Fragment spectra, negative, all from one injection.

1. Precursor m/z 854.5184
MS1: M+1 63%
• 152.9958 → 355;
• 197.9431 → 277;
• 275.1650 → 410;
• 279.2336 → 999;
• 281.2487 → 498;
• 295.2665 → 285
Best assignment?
Best ion formula, uncertain: C45H77NO12P-. A better scan would help confirm this. Confidence 0.77. Eluted at 4.3 min. Collision energy 30.
Peaks: 281.2487 C18H33O2-; 279.2336 C18H31O2-; 275.1650 C17H23O3-; 152.9958 C3H6O5P-

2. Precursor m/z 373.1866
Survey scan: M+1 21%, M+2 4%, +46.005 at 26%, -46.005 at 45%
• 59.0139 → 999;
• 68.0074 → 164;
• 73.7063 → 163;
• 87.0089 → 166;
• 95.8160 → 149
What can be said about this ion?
Best ion formula, uncertain: C18H29O8-. Confidence 0.85. Eluted at 4.3 min. Collision energy 30.
Peaks: 87.0089 C3H3O3-; 59.0139 C2H3O2-

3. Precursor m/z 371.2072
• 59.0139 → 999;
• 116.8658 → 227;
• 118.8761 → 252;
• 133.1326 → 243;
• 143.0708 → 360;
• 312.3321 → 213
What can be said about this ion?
Best ion formula, uncertain: C19H31O7-. Confidence 0.77. The spectrum may be mixed. Eluted at 4.3 min. Collision energy 30.
Peaks: 143.0708 C7H11O3-; 59.0139 C2H3O2-

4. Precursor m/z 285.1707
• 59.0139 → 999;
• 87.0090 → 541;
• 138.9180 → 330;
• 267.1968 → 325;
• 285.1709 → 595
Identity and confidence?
Best ion formula, uncertain: C15H25O5-. Confidence 0.62. The spectrum may be mixed. Eluted at 4.3 min. Collision energy 30.
Peaks: 285.1709 C15H25O5- precursor; 87.0090 C3H3O3- (C12H22O2 lost); 59.0139 C2H3O2-

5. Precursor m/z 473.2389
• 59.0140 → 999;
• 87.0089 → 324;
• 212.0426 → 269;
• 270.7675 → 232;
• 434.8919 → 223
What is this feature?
Best ion formula, uncertain: C23H37O10-. This ion alone may not settle the call. Confidence 0.70. The spectrum may be mixed. Eluted at 4.4 min. Collision energy 30.
Peaks: 87.0089 C3H3O3-; 59.0140 C2H3O2-

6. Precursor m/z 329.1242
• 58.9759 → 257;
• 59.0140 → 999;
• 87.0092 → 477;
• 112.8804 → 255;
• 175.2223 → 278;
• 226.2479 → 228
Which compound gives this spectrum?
Best ion formula, uncertain: C15H21O8-. Confidence 0.65. The spectrum may be mixed. Eluted at 4.4 min. Collision energy 30.
Peaks: 87.0092 C3H3O3-; 59.0140 C2H3O2-

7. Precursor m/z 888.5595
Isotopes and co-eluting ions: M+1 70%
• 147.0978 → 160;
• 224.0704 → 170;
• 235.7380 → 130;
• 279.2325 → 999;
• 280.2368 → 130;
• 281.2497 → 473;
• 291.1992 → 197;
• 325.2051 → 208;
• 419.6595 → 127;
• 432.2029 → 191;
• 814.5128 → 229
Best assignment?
Best ion formula, uncertain: C46H83NO13P-. A better scan would help confirm this. Confidence 0.71. Eluted at 4.4 min. Collision energy 30.
Peaks: 432.2029 C23H30NO7-; 325.2051 C21H27NO2-•; 291.1992 C21H25N-•; 279.2325 C18H31O2-

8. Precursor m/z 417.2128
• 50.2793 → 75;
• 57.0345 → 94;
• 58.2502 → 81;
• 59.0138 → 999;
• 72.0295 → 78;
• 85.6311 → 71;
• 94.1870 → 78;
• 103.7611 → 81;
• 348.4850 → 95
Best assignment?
Best ion formula, uncertain: C20H33O9-. Confidence 0.81. The spectrum may be mixed. Eluted at 4.4 min. Collision energy 30.
Peaks: 59.0138 C2H3O2-; 57.0345 C3H5O-

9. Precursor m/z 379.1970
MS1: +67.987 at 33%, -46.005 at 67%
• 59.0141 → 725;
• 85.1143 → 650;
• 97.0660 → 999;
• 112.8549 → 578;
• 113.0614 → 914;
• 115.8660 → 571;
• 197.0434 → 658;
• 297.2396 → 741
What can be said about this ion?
Best ion formula, uncertain: C17H31O9-. A better scan would help confirm this. Some main peaks are unassigned, so the spectrum may be mixed. Eluted at 4.4 min. Collision energy 30.

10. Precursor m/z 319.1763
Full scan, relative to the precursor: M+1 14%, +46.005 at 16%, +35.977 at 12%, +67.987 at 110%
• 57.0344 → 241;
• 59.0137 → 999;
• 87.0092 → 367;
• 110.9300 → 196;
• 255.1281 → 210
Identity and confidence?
Best ion formula, uncertain: C15H27O7-. Confidence 0.88. Eluted at 4.4 min. Collision energy 30.
Peaks: 87.0092 C3H3O3-; 59.0137 C2H3O2-; 57.0344 C3H5O-

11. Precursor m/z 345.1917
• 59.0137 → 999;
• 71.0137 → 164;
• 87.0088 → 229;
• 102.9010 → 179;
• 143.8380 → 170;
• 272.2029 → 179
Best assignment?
Best ion formula, uncertain: C17H29O7-. Confidence 0.65. The spectrum may be mixed. Eluted at 4.4 min. Collision energy 30.
Peaks: 87.0088 C3H3O3-; 71.0137 C3H3O2-; 59.0137 C2H3O2-

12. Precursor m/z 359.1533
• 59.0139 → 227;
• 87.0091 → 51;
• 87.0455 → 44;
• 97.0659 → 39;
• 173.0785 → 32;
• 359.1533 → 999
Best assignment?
Formula candidates: C17H27O6S-, score 0.23. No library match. The spectrum may be mixed. Eluted at 4.4 min. Collision energy 30.

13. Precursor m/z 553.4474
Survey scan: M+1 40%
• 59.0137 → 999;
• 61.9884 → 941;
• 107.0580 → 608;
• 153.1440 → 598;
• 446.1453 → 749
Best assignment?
Best ion formula, uncertain: C33H61O6-. A better scan would help confirm this. Some main peaks are unassigned, so the spectrum may be mixed. Eluted at 4.4 min. Collision energy 30.

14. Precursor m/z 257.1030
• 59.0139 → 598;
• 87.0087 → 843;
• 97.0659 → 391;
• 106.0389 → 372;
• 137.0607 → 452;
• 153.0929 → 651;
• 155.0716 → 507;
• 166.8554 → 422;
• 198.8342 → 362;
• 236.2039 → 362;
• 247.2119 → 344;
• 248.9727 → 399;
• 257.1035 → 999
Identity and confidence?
Best ion formula, uncertain: C12H17O6-. Confidence 0.50. The spectrum may be mixed. Eluted at 4.4 min. Collision energy 30.
Peaks: 257.1035 C12H17O6- precursor; 155.0716 C8H11O3- (C4H6O3 lost); 153.0929 C9H13O2- (C3H4O4 lost); 137.0607 C8H9O2- (C4H8O4 lost); 97.0659 C6H9O- (C6H8O5 lost); 87.0087 C3H3O3- (C9H14O3 lost); 59.0139 C2H3O2- (C10H14O4 lost)

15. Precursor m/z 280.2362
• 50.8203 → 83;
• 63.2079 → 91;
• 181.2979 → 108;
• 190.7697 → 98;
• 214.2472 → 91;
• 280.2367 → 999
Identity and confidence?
Best ion formula, uncertain: C18H31O2-. What was isolated is the M+1 isotope of that ion. Eluted at 4.4 min. Collision energy 30.

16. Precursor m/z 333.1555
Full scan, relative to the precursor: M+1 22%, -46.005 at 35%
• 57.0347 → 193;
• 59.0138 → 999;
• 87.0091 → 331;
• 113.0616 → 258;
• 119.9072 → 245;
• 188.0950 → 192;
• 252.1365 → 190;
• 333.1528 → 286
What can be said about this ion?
Best ion formula, uncertain: C15H25O8-. Confidence 0.81. Eluted at 4.4 min. Collision energy 30.
Peaks: 333.1528 C15H25O8- precursor; 252.1365 C14H20O4-•; 113.0616 C6H9O2-; 87.0091 C3H3O3-; 59.0138 C2H3O2-; 57.0347 C3H5O-

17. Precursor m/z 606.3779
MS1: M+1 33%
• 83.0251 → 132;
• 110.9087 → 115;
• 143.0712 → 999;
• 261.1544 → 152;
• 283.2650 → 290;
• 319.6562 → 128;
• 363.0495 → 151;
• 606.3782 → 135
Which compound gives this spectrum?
Tentatively the lipid PE 25:1;O (C30H58NO9P, [M-H]-). A better scan would help confirm this. Confidence 0.60. Eluted at 4.4 min. Collision energy 30.
Peaks: 606.3782 C30H57NO9P- precursor; 283.2650 C18H35O2-; 143.0712 C7H11O3-

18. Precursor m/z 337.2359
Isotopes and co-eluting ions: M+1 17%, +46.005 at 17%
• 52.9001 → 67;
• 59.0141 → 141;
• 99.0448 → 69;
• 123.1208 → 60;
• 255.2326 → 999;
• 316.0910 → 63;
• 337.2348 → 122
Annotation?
Formula: undetermined. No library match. Eluted at 4.4 min. Collision energy 30.

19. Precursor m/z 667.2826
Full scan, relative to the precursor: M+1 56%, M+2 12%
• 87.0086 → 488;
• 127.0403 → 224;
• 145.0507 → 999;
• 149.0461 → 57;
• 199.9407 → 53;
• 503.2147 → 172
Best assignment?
Formula candidates: C30H51O12S2-, score 0.37. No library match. Eluted at 4.4 min. Collision energy 30.

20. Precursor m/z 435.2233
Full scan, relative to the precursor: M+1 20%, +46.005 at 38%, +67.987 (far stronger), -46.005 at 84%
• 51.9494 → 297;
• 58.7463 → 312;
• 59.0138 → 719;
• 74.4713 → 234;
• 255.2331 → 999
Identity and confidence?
Composition C20H35O10-; not identified further. This ion alone may not settle the call. Confidence 0.93. Eluted at 4.4 min. Collision energy 30.
Peaks: 255.2331 C16H31O2- (C4H4O8 lost); 59.0138 C2H3O2-

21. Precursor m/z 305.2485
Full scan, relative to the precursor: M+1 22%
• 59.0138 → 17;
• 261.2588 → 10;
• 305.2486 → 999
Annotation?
Tentatively the lipid FA 20:3 (C20H34O2, [M-H]-). Confidence 0.55. Eluted at 4.5 min. Collision energy 30.
Peaks: 305.2486 C20H33O2- precursor; 261.2588 C19H33- (CO2 lost); 59.0138 C2H3O2-

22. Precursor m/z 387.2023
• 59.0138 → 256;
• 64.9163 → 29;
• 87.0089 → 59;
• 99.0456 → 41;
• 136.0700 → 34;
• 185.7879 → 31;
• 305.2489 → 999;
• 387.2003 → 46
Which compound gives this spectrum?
Best ion formula, uncertain: C19H31O8-. A better scan would help confirm this. Some main peaks are unassigned, so the spectrum may be mixed. The spectrum may be mixed. Eluted at 4.5 min. Collision energy 30.

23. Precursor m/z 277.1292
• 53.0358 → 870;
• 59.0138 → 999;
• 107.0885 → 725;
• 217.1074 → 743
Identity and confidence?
Best ion formula, uncertain: C12H21O7-. Confidence 0.84. The spectrum may be mixed. Eluted at 4.5 min. Collision energy 30.
Peaks: 217.1074 C10H17O5- (C2H4O2 lost); 59.0138 C2H3O2-

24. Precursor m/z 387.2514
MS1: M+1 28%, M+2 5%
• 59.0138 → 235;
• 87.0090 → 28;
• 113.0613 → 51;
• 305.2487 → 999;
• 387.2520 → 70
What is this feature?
Best ion formula, uncertain: C24H35O4-. Confidence 0.71. Eluted at 4.5 min. Collision energy 30.
Peaks: 387.2520 C24H35O4- precursor; 305.2487 C20H33O2- (C4H2O2 lost); 113.0613 C6H9O2-; 59.0138 C2H3O2-

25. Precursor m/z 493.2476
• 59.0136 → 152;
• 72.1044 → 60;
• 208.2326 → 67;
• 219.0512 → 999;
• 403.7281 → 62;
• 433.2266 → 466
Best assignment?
Mass differences fit C2H4O2 to 433.2266. Formula candidates: C23H43O7P2-, score 0.25. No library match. The spectrum may be mixed. Eluted at 4.5 min. Collision energy 30.

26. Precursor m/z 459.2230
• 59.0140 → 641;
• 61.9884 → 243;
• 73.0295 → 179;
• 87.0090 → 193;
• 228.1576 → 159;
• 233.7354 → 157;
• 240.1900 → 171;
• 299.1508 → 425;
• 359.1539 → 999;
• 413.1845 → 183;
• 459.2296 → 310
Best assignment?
Best ion formula, uncertain: C22H35O10-. This ion alone may not settle the call. The spectrum may be mixed. Eluted at 4.5 min. Collision energy 30.

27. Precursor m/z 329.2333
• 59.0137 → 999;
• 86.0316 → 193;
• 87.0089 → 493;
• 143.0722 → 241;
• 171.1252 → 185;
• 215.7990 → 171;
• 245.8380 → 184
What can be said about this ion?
Best ion formula, uncertain: C18H33O5-. A better scan would help confirm this. Confidence 0.71. The spectrum may be mixed. Eluted at 4.5 min. Collision energy 30.
Peaks: 143.0722 C7H11O3- (C11H22O2 lost); 87.0089 C3H3O3-; 59.0137 C2H3O2-

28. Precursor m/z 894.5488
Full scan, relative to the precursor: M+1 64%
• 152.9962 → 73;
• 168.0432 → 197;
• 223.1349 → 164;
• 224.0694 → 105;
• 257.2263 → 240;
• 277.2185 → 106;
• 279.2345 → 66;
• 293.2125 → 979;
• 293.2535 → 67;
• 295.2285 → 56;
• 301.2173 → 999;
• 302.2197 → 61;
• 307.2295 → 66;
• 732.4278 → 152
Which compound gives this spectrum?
Tentatively CCCCCC=CCC=CCC=CC=CC(O)CCCC(=O)OC(COC(=O)CCCCCCCCc1oc(CCC)c(C)c1C)COP(=O)([O-])OCC[N+](C)(C)C or a related isomer (C46H78NO10P, [M+CH3COO]-). Class: Glycerophospholipids. Confidence 0.52. Eluted at 4.5 min. Collision energy 30.
Peaks: 301.2173 C20H29O2-; 295.2285 C18H31O3-; 293.2125 C18H29O3-; 224.0694 C7H15NO5P-; 223.1349 C13H19O3-; 168.0432 C4H11NO4P-; 152.9962 C3H6O5P-

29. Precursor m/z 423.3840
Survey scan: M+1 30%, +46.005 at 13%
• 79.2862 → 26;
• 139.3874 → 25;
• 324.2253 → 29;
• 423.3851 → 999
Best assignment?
Best ion formula, uncertain: C27H51O3-. A better scan would help confirm this. Eluted at 4.5 min. Collision energy 30.

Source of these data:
Organism: Caenorhabditis elegans
MS platform: Thermo Orbitrap ID-X Tribrid
Sample: method: negative mode lipidomics, C18; genotype: osm-8(dr170) ptr-23(dr180) double mutant; time: day 1 adult; material: whole worms (day 1 adults); medium: NGM plates with OP50, 51 mM NaCl; chromatography: Reversed phase; Thermo Accucore Vanquish C18+ UHPLC (100 x 2.1mm, 1.5um)
Data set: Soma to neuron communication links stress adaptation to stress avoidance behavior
